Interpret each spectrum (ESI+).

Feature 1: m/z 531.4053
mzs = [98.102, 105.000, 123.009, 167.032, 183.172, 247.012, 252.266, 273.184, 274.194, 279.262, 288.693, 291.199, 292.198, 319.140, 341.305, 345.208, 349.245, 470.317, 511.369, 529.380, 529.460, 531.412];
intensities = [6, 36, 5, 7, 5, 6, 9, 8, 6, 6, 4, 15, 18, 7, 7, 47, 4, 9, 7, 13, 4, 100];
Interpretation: [M+H]+ of C30H58O5S; probably CCCCCCCCCCCCOC(=O)CCSCCC(=O)OCCCCCCC(O)CCCCC or a near isomer. Confidence 0.77. Retention time: 4.0 min.
Possible structures for C30H58O5S [M+H]+ (probability): Didodecyl 3,3'-sulphinylbispropionate, CCCCCCCCCCCCOC(=O)CC[S+]([O-])CCC(=O)OCCCCCCCCCCCC (0.30); CCCCCCCCCCCCOC(=O)CCSCCC(=O)OCCCCCCC(O)CCCCC (0.07); other (0.63)

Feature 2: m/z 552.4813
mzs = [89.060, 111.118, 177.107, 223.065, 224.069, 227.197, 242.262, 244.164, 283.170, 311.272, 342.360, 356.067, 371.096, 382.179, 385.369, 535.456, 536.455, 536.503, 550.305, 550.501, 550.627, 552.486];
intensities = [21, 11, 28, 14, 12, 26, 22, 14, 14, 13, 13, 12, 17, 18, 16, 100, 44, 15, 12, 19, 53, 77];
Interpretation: Mass differences fit NH3 to 535.456. Low-mass fragments fit 89.060 C4H9O2+. Often a marker: 89.060 (polyethylene glycol unit); isomers are possible. Retention time: 3.6 min.

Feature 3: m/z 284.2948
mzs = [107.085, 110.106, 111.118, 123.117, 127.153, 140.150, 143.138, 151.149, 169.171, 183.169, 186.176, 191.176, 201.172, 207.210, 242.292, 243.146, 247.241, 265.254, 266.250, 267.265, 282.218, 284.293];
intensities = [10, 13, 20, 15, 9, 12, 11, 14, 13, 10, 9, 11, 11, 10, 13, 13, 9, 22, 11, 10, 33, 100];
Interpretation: Tentative composition C18H38NO+. Retention time: 3.1 min.

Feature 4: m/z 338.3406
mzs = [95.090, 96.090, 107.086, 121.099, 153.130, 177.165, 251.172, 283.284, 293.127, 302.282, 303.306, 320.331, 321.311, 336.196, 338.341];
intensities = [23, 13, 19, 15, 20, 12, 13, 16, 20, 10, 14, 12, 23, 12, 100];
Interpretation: Ion C22H44NO+, likely [M+H]+ of C22H43NO; structure open. Retention time: 3.6 min.

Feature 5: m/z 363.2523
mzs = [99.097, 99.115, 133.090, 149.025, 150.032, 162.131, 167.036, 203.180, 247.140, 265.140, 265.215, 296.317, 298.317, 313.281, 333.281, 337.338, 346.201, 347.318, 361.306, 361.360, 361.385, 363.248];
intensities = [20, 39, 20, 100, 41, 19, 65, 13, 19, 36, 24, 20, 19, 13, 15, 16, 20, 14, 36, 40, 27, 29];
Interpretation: Tentative composition C22H35O4+. Much of the strong signal is not assigned to this ion. Retention time: 3.2 min.

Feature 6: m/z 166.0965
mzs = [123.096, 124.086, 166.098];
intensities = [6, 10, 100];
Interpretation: Tentative composition C8H12N3O+. A better scan would help confirm this. Confidence 0.80. Retention time: 3.9 min.
Possible structures for C8H11N3O [M+H]+ (probability): N-(2,5-dimethylpyrimidin-4-yl)acetamide, CC(=O)Nc1nc(C)ncc1C (in silico) (0.06); CC(=O)Nc1cnc(C)nc1C (in silico) (0.03); CC(=O)Nc1nc(C)cnc1C (in silico) (0.03); other (0.88)

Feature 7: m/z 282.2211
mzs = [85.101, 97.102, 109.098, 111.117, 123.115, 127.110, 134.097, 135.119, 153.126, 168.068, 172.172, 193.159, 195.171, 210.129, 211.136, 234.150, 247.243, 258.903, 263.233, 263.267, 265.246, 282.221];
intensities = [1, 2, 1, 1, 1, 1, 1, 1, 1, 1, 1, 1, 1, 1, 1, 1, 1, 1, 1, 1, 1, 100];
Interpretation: Tentative composition C20H28N+. Retention time: 3.1 min.

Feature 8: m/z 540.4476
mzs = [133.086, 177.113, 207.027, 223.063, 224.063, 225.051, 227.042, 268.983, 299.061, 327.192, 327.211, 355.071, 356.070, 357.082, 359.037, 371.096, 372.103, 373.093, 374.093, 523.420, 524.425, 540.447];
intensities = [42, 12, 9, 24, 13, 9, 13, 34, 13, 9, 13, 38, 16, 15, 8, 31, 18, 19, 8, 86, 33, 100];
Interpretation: Mass differences fit NH3 to 523.420. Low-mass fragments fit 133.086 C6H13O3+. Often a marker: 133.086 (polyethylene glycol unit); isomers are possible. Retention time: 3.1 min.

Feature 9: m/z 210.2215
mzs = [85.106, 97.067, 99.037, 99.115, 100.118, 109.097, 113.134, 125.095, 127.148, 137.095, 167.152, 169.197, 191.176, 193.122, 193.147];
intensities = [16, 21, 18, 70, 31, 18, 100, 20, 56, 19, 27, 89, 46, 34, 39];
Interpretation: Tentative composition C14H28N+. Retention time: 2.9 min.

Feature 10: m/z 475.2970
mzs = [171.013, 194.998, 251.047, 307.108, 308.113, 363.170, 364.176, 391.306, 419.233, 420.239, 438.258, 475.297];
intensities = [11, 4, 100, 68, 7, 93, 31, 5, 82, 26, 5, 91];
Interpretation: Ion C28H44O4P+, likely [M+H]+ of C28H43O4P; structure open. Confidence 0.87. Retention time: 3.4 min.
Possible structures for C28H43O4P [M+H]+ (probability): bis(2,4-ditert-butylphenyl) hydrogen phosphate, CC(C)(C)c1ccc(OP(=O)(O)Oc2ccc(C(C)(C)C)cc2C(C)(C)C)c(C(C)(C)C)c1 (0.30); bis(2,6-ditert-butylphenyl) hydrogen phosphate, CC(C)(C)c1cccc(C(C)(C)C)c1OP(=O)(O)Oc1c(C(C)(C)C)cccc1C(C)(C)C (0.07); CC(C)(C)CC(C)(C)c1ccc(OP(=O)(O)Oc2ccc(C(C)(C)CC(C)(C)C)cc2)cc1 (0.04); bis(3,5-ditert-butylphenyl) hydrogen phosphate, CC(C)(C)c1cc(OP(=O)(O)Oc2cc(C(C)(C)C)cc(C(C)(C)C)c2)cc(C(C)(C)C)c1 (0.03); other (0.56)

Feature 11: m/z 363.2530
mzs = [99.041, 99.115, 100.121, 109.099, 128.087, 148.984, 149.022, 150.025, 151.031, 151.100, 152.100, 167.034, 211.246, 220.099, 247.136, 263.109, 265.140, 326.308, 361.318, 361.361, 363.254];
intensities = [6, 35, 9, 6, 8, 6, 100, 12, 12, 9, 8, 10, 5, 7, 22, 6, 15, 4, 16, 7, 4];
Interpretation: Tentative composition C22H35O4+. A better scan would help confirm this. Much of the strong signal is not assigned to this ion. Retention time: 3.2 min.

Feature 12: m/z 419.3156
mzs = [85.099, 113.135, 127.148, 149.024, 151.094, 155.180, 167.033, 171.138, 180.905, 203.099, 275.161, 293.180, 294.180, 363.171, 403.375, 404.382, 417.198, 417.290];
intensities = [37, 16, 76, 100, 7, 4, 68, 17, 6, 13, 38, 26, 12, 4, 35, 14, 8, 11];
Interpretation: Ion C26H43O4+, likely [M+H]+ of C26H42O4; structure open. A better scan would help confirm this. Confidence 0.83. Retention time: 3.6 min.
Possible structures for C26H42O4 [M+H]+ (probability): Diisononyl phthalate, CC(C)CCCCCCOC(=O)c1ccccc1C(=O)OCCCCCCC(C)C (0.09); Bis(3,5,5-trimethylhexyl) phthalate, CC(CCOC(=O)c1ccccc1C(=O)OCCC(C)CC(C)(C)C)CC(C)(C)C (0.06); Octyl decyl phthalate, CCCCCCCCCCOC(=O)c1ccccc1C(=O)OCCCCCCCC (0.04); other (0.81)

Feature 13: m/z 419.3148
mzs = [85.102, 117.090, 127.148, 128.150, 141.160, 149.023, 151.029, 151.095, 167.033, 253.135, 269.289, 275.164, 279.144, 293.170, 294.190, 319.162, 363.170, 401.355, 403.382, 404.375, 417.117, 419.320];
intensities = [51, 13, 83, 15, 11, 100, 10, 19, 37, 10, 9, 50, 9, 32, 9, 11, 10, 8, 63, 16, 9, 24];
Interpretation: Ion C26H43O4+, likely [M+H]+ of C26H42O4; structure open. A better scan would help confirm this. Confidence 0.83. Retention time: 3.6 min.
Possible structures for C26H42O4 [M+H]+ (probability): Diisononyl phthalate, CC(C)CCCCCCOC(=O)c1ccccc1C(=O)OCCCCCCC(C)C (0.09); Bis(3,5,5-trimethylhexyl) phthalate, CC(CCOC(=O)c1ccccc1C(=O)OCCC(C)CC(C)(C)C)CC(C)(C)C (0.06); Octyl decyl phthalate, CCCCCCCCCCOC(=O)c1ccccc1C(=O)OCCCCCCCC (0.04); other (0.81)

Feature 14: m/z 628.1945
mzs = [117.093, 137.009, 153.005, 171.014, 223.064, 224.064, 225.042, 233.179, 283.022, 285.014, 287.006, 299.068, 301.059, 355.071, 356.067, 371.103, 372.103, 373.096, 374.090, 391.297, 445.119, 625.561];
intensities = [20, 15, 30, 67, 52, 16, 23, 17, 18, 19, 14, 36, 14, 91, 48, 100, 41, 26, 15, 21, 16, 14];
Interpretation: Likely siloxane background ion. A better scan would help confirm this. Confidence 0.93. Retention time: 3.2 min.

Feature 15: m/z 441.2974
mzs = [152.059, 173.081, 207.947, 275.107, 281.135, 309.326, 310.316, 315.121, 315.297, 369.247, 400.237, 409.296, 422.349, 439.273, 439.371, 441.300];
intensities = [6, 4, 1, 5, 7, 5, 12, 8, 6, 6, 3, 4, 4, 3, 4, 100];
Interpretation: Composition C26H42NaO4+; not identified further. This ion alone may not settle the call. Retention time: 3.6 min.

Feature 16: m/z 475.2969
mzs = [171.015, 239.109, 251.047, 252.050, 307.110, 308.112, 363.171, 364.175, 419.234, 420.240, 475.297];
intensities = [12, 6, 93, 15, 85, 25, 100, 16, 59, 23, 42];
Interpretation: Ion C28H44O4P+, likely [M+H]+ of C28H43O4P; structure open. Confidence 0.89. Retention time: 3.4 min.
Possible structures for C28H43O4P [M+H]+ (probability): bis(2,4-ditert-butylphenyl) hydrogen phosphate, CC(C)(C)c1ccc(OP(=O)(O)Oc2ccc(C(C)(C)C)cc2C(C)(C)C)c(C(C)(C)C)c1 (0.30); bis(2,6-ditert-butylphenyl) hydrogen phosphate, CC(C)(C)c1cccc(C(C)(C)C)c1OP(=O)(O)Oc1c(C(C)(C)C)cccc1C(C)(C)C (0.07); CC(C)(C)CC(C)(C)c1ccc(OP(=O)(O)Oc2ccc(C(C)(C)CC(C)(C)C)cc2)cc1 (0.04); bis(3,5-ditert-butylphenyl) hydrogen phosphate, CC(C)(C)c1cc(OP(=O)(O)Oc2cc(C(C)(C)C)cc(C(C)(C)C)c2)cc(C(C)(C)C)c1 (0.03); other (0.56)

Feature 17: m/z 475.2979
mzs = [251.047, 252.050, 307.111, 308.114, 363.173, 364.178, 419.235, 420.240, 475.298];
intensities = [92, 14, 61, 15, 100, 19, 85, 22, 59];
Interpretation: Ion C28H44O4P+, likely [M+H]+ of C28H43O4P; structure open. Confidence 0.89. Retention time: 3.4 min.
Possible structures for C28H43O4P [M+H]+ (probability): bis(2,4-ditert-butylphenyl) hydrogen phosphate, CC(C)(C)c1ccc(OP(=O)(O)Oc2ccc(C(C)(C)C)cc2C(C)(C)C)c(C(C)(C)C)c1 (0.30); bis(2,6-ditert-butylphenyl) hydrogen phosphate, CC(C)(C)c1cccc(C(C)(C)C)c1OP(=O)(O)Oc1c(C(C)(C)C)cccc1C(C)(C)C (0.07); CC(C)(C)CC(C)(C)c1ccc(OP(=O)(O)Oc2ccc(C(C)(C)CC(C)(C)C)cc2)cc1 (0.04); bis(3,5-ditert-butylphenyl) hydrogen phosphate, CC(C)(C)c1cc(OP(=O)(O)Oc2cc(C(C)(C)C)cc(C(C)(C)C)c2)cc(C(C)(C)C)c1 (0.03); other (0.56)

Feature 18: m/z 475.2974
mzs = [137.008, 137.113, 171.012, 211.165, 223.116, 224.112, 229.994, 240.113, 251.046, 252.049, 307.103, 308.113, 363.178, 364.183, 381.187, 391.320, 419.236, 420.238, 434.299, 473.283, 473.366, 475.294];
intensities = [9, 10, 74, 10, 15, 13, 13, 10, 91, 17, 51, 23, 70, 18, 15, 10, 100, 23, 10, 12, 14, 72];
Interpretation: Tentative composition C28H44O4P+. Retention time: 3.3 min.

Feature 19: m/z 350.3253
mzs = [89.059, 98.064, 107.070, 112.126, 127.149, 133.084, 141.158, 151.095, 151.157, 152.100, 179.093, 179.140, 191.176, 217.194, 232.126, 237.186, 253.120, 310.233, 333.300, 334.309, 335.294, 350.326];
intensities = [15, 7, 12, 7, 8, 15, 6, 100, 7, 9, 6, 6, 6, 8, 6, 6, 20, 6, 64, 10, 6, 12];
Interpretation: Ion C19H44NO4+, likely [M+NH4]+ of C19H40O4; structure open. Confidence 0.75. Retention time: 3.0 min.
Possible structures for C19H40O4 [M+NH4]+ (probability): 2-[2-(2-tridecoxyethoxy)ethoxy]ethanol, CCCCCCCCCCCCCOCCOCCOCCO (0.43); other (0.57)

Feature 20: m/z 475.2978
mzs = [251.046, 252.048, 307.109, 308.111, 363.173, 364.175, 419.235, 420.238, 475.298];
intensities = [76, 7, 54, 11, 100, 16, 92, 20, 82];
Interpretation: Ion C28H44O4P+, likely [M+H]+ of C28H43O4P; structure open. Confidence 0.89. Retention time: 3.4 min.
Possible structures for C28H43O4P [M+H]+ (probability): bis(2,4-ditert-butylphenyl) hydrogen phosphate, CC(C)(C)c1ccc(OP(=O)(O)Oc2ccc(C(C)(C)C)cc2C(C)(C)C)c(C(C)(C)C)c1 (0.30); bis(2,6-ditert-butylphenyl) hydrogen phosphate, CC(C)(C)c1cccc(C(C)(C)C)c1OP(=O)(O)Oc1c(C(C)(C)C)cccc1C(C)(C)C (0.07); CC(C)(C)CC(C)(C)c1ccc(OP(=O)(O)Oc2ccc(C(C)(C)CC(C)(C)C)cc2)cc1 (0.04); bis(3,5-ditert-butylphenyl) hydrogen phosphate, CC(C)(C)c1cc(OP(=O)(O)Oc2cc(C(C)(C)C)cc(C(C)(C)C)c2)cc(C(C)(C)C)c1 (0.03); other (0.56)

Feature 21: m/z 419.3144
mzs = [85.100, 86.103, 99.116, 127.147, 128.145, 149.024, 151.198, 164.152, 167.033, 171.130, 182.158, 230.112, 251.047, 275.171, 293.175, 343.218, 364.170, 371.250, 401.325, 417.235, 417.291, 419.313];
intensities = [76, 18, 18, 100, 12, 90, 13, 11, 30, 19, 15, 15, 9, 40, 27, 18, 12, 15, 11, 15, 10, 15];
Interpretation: Ion C26H43O4+, likely [M+H]+ of C26H42O4; structure open. Confidence 0.89. Retention time: 3.6 min.
Possible structures for C26H42O4 [M+H]+ (probability): Diisononyl phthalate, CC(C)CCCCCCOC(=O)c1ccccc1C(=O)OCCCCCCC(C)C (0.10); Bis(3,5,5-trimethylhexyl) phthalate, CC(CCOC(=O)c1ccccc1C(=O)OCCC(C)CC(C)(C)C)CC(C)(C)C (0.06); Octyl decyl phthalate, CCCCCCCCCCOC(=O)c1ccccc1C(=O)OCCCCCCCC (0.04); other (0.80)

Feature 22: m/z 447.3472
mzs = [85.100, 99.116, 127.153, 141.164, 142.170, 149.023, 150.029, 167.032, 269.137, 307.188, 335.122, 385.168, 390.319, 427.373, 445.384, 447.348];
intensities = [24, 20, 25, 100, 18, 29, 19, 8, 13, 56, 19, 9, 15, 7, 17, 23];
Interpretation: Ion C28H47O4+, likely [M+H]+ of C28H46O4; structure open. Confidence 0.86. Retention time: 3.8 min.

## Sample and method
Instrument: maXis
Study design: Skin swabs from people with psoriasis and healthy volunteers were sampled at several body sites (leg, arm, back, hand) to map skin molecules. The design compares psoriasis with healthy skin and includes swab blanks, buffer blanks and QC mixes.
Run type: blank
Dataset: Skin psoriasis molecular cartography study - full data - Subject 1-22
